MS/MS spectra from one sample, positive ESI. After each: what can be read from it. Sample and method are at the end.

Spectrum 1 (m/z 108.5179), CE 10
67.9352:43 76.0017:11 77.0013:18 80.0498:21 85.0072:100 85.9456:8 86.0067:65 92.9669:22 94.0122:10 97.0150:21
No annotation.

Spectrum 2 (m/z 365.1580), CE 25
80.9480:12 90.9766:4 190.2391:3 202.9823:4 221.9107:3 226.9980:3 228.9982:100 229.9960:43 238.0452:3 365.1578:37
The ion is C14H30KO8+. This ion alone may not settle the call. Some main peaks are unassigned, so the spectrum may be mixed.

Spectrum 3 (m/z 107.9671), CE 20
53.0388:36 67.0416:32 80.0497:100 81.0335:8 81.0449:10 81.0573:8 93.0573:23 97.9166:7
Unassigned.

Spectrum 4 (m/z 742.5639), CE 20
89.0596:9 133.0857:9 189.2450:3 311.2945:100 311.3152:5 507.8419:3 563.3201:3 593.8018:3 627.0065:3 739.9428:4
Low-mass fragments fit 133.0857 C6H13O3+, 89.0596 C4H9O2+.

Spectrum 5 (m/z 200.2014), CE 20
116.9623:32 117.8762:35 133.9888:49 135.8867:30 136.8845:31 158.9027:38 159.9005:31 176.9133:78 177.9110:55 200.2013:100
Tentative composition C12H26NO+. The call may need more than this one scan. Some main peaks are unassigned, so the spectrum may be mixed.

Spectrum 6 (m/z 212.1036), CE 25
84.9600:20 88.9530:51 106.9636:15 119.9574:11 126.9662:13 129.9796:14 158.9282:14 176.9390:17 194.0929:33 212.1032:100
Mass differences fit H2O to 194.0929.

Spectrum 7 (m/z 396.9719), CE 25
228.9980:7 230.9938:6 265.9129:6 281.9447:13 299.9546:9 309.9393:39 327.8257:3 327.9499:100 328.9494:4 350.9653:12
Likely inorganic or metal-containing ion.

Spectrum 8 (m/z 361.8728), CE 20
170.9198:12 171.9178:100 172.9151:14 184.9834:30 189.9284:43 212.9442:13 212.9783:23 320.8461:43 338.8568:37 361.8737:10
Likely inorganic or metal-containing ion.

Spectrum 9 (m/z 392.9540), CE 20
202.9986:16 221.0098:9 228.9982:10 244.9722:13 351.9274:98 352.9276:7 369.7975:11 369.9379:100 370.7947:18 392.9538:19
Likely inorganic or metal-containing ion.

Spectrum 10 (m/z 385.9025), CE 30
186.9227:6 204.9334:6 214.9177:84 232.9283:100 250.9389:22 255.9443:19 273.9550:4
Likely inorganic or metal-containing ion.

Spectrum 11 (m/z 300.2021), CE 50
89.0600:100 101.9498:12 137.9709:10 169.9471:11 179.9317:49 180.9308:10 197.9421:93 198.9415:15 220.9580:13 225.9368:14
The ion is C12H30NO7+. This scan alone may not settle the call. Some main peaks are unassigned, so the spectrum may be mixed.

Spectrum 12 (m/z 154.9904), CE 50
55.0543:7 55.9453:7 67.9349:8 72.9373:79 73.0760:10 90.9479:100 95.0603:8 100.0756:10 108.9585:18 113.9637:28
Likely inorganic or metal-containing ion.

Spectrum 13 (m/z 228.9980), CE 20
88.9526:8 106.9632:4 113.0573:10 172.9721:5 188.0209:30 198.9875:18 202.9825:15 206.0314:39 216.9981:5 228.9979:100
Likely inorganic or metal-containing ion. This scan alone may not settle the call.

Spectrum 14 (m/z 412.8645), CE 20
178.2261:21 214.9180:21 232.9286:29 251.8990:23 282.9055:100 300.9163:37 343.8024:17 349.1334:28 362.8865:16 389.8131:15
Likely inorganic or metal-containing ion.

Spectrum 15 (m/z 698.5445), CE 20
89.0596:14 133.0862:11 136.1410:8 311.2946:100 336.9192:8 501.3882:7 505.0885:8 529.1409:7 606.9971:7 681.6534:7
Ion C36H76NO11+, likely [M+NH4]+ of C36H72O11; structure open. Class: Fatty Acyls. This scan alone may not settle the call.
Annotated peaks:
311.2946 C20H39O2+
133.0862 C6H13O3+
89.0596 C4H9O2+
Structure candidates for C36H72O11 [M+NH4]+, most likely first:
CCCCCCCCCCCCCCCCCC(=O)OCCOCCOCCOCCOCCOCCOCCOCCOCCO: 0.44
none of these: 0.56

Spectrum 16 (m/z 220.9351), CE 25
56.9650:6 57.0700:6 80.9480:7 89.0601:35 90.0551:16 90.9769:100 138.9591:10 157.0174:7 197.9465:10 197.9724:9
Likely inorganic or metal-containing ion. This scan alone may not settle the call.

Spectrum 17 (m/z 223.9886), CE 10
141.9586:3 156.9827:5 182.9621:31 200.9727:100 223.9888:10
Likely inorganic or metal-containing ion.

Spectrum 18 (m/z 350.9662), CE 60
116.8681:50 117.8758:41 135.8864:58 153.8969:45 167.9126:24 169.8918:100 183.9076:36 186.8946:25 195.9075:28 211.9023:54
Likely inorganic or metal-containing ion.

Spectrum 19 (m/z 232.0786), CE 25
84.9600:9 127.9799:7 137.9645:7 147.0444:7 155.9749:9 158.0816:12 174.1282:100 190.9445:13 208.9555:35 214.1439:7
Not annotated.

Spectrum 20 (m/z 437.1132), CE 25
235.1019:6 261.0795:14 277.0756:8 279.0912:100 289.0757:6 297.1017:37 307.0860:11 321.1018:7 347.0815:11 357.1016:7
Candidate ion formulas, none certain: C18H21N4O7S+ (90% of fragment height). Top candidate: [M+H]+ of C18H20N4O7S. If C18H21N4O7S+: peaks explained: 347.0815 C15H15N4O4S+, 321.1018 C14H17N4O3S+, 297.1017 C12H17N4O3S+, 289.0757 C13H13N4O2S+, 279.0912 C12H15N4O2S+, 277.0756 C12H13N4O2S+, 261.0795 C11H17O5S+, 235.1019 C11H15N4S+.

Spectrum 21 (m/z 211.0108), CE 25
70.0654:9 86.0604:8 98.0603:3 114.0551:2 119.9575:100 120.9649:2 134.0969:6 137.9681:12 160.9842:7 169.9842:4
Likely inorganic or metal-containing ion.

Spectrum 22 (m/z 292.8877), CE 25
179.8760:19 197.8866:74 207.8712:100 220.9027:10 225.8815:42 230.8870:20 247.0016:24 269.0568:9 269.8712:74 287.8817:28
Likely inorganic or metal-containing ion.

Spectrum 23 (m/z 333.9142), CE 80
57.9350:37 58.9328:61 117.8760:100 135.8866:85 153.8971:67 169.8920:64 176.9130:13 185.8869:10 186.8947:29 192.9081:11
Likely inorganic or metal-containing ion.

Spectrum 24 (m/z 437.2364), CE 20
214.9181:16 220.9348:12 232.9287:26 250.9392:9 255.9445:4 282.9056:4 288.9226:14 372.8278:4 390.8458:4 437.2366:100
Tentative composition C18H38NaO10+. This ion alone may not settle the call.

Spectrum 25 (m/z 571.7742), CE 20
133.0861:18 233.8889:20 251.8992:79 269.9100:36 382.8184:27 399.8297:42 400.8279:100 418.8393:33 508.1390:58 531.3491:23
Low-mass fragments fit 133.0861 C6H13O3+.

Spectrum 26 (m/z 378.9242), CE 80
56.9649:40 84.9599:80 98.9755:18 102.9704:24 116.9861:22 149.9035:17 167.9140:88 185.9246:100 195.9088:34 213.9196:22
Likely inorganic or metal-containing ion.

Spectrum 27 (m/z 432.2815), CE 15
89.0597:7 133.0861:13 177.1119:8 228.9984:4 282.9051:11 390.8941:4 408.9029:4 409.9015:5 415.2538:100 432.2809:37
Likely Nonaethylene glycol, OCCOCCOCCOCCOCCOCCOCCOCCOCCO (C18H38O10, [M+NH4]+).
Annotated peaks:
432.2809 precursor
415.2538 C18H39O10+ (loss of NH3)
177.1119 C8H17O4+ from *CCOCCOCCOCCO
133.0861 C6H13O3+ from *CCOCCOCCO
89.0597 C4H9O2+ from *CCOCCO
Structure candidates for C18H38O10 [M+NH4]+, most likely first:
Nonaethylene glycol, OCCOCCOCCOCCOCCOCCOCCOCCOCCO: 0.82
none of these: 0.18

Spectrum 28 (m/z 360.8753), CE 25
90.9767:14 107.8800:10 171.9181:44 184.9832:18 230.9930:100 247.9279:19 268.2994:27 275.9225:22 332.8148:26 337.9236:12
Likely inorganic or metal-containing ion.

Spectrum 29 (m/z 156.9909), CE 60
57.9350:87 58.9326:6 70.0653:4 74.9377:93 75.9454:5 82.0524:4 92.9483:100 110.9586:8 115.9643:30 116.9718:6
Likely inorganic or metal-containing ion.

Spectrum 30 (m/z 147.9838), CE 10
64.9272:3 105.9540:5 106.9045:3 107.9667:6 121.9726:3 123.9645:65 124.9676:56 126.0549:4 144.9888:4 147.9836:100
Likely inorganic or metal-containing ion.

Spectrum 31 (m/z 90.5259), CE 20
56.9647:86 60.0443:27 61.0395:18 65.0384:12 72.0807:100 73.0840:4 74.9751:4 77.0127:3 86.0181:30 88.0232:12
No annotation.

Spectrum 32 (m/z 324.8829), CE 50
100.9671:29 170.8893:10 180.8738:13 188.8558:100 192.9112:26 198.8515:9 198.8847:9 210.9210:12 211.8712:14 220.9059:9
Likely inorganic or metal-containing ion.

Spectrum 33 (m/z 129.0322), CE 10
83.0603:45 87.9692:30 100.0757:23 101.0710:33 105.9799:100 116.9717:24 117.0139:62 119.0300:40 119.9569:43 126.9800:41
Not annotated.

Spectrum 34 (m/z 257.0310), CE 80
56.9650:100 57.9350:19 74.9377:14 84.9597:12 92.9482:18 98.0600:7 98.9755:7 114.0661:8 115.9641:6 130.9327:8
Likely inorganic or metal-containing ion.

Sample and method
Species named by the depositors: Homo sapiens
Dataset: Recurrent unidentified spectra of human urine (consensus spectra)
